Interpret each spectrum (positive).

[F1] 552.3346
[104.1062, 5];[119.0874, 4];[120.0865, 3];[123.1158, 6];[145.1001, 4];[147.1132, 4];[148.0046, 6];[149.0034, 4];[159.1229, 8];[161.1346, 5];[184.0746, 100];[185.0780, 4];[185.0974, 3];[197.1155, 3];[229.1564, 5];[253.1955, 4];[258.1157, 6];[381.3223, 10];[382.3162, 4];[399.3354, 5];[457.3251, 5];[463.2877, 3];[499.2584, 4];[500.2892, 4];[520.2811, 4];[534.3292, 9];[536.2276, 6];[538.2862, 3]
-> Tentatively the lipid LPC 18:2;O2 (C26H50NO9P, [M+H]+). A better scan would help confirm this. Estimated probability 0.70. RT 4.8 min.
Peaks: 104.1062: C5H14NO+; 123.1158: C9H15+

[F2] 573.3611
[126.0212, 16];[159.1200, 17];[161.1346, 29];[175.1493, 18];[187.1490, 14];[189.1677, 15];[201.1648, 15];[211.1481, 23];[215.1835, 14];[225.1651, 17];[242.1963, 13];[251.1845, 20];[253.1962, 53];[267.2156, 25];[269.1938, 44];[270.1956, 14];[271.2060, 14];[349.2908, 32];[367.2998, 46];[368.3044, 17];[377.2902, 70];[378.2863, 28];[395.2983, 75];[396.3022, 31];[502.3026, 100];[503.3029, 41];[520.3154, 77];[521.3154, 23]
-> Tentative composition C29H53N2O7S+. This ion alone may not settle the call. Estimated probability 0.72. RT 4.9 min.
Peaks: 159.1200: C9H19S+; 175.1493: C13H19+; 187.1490: C14H19+; 189.1677: C11H25S+; 201.1648: C15H21+; 211.1481: C16H19+; 215.1835: C13H27S+; 225.1651: C17H21+; 253.1962: C19H25+; 267.2156: C17H31S+; 269.1938: C16H29OS+; 271.2060: C19H27O+; 367.2998: C26H39O+; 378.2863: C19H40NO6+; 502.3026: C29H44NO4S+ (loss of H9NO3); 503.3029: C26H47O7S+ (loss of C3H6N2)

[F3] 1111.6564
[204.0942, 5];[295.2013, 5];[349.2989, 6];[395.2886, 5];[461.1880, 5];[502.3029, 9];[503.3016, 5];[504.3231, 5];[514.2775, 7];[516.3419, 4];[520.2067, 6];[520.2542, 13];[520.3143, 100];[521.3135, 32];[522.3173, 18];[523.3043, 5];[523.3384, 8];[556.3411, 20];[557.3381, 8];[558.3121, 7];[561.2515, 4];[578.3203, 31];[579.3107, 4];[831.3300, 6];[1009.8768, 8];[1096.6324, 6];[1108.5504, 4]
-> Ion formula C58H99N2O14S2+; adduct and structure open. This ion alone may not settle the call. Some main peaks are unassigned, so the spectrum may be mixed. RT 4.9 min.

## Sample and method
Organism or sample type: Mus musculus
Instrument: maXis
Study design: Blood samples from antibiotic-treated mice were profiled by mass spectrometry.
Method: maXis qTOF
Material: blood
Title: Antibiotic Mice blood 2.11.19
Keywords: antibiotics
Accession: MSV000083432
